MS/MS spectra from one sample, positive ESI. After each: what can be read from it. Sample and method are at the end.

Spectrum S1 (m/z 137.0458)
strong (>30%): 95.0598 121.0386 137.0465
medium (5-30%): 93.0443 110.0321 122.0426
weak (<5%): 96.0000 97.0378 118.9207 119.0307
Best ion formula, uncertain: C5H5N4O+. The call may need more than this one scan. Some main peaks are unassigned, so the spectrum may be mixed. tR 119 s.

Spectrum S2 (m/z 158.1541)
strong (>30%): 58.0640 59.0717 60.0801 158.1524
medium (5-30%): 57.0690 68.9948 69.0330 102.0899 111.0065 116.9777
Best ion formula, uncertain: C9H20NO+. tR 132 s.

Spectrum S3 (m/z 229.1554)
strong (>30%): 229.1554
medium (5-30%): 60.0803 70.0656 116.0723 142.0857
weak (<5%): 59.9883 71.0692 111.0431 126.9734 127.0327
Best ion formula, uncertain: C11H21N2O3+. tR 126 s.
Peaks: 60.0803: C3H10N+; 70.0656: C4H8N+; 111.0431: C6H7O2+; 142.0857: C7H12NO2+ loss of C4H9NO; 229.1554: precursor

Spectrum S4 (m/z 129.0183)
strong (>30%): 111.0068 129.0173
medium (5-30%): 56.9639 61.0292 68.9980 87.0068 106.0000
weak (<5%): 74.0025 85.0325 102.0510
Best ion formula, uncertain: C5H5O4+. The call may need more than this one scan. tR 127 s.
Peaks: 68.9980: C3HO2+ loss of C2H4O2; 87.0068: C3H3O3+ loss of C2H2O; 111.0068: C5H3O3+ loss of H2O; 129.0173: precursor

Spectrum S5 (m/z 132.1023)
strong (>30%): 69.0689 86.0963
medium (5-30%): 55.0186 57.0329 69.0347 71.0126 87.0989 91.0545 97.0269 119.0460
Likely formula C6H13NO2 ([M+H]+, ion C6H14NO2+). A better scan would help confirm this. tR 151 s.
Peaks: 55.0186: C3H3O+ loss of C3H11NO; 57.0329: C3H5O+ loss of C3H9NO; 69.0689: C5H9+ loss of CH5NO2; 71.0126: C3H3O2+ loss of C3H11N; 86.0963: C5H12N+ loss of CH2O2

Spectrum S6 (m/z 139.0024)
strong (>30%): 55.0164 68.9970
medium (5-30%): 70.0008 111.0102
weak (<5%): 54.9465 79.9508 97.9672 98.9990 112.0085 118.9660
Best ion formula, uncertain: C6H3O4+. The call may need more than this one scan. tR 127 s.
Candidates for C6H4O5 [M+H-H2O]+, with the chance of each: 0.04 2-hydroxy-6-oxopyran-4-carboxylic acid, O=C(O)c1cc(O)oc(=O)c1; 0.04 4-hydroxy-6-oxopyran-3-carboxylic acid, O=C(O)c1coc(=O)cc1O; 0.03 4-hydroxy-6-oxopyran-2-carboxylic acid, O=C(O)c1cc(O)cc(=O)o1; 0.89 something else
Peaks: 68.9970: C3HO2+ loss of C3H2O2

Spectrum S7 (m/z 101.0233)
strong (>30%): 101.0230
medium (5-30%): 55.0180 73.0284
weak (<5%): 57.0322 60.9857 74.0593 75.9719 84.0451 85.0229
Mass differences fit CO to 73.0284, CO2 to 57.0322, CH2O2 to 55.0180. Candidate ion formulas, none certain: C4H5O3+ 0.67. Under C4H5O3+: assigned ions: 73.0284 C3H5O2+, 55.0180 C3H3O+. tR 150 s.

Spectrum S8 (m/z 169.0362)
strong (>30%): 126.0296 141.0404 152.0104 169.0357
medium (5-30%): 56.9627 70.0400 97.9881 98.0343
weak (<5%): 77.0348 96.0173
[M+H]+ of C5H4N4O3, probably Uric acid, O=c1[nH]c(=O)c2[nH]c(O)nc2[nH]1. A better scan would help confirm this. tR 122 s.
Candidates for C5H4N4O3 [M+H]+, with the chance of each: 0.80 Uric acid, O=c1[nH]c(=O)c2[nH]c(O)nc2[nH]1; 0.03 2,4-dihydro-1H-pyrazolo[4,3-d]pyrimidine-3,5,7-trione, O=c1[nH]c(=O)c2[nH][nH]c(=O)c2[nH]1; 0.17 something else
Peaks: 97.9881: C3NO3+ loss of C2H5N3; 98.0343: C3H4N3O+ loss of C2HNO2; 126.0296: C4H4N3O2+ loss of HNCO; 141.0404: C4H5N4O2+ loss of CO; 169.0357: precursor

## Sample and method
Organism listed for the study: Homo sapiens
Mass spectrometer: 6545 Q-TOF LC/MS
Project: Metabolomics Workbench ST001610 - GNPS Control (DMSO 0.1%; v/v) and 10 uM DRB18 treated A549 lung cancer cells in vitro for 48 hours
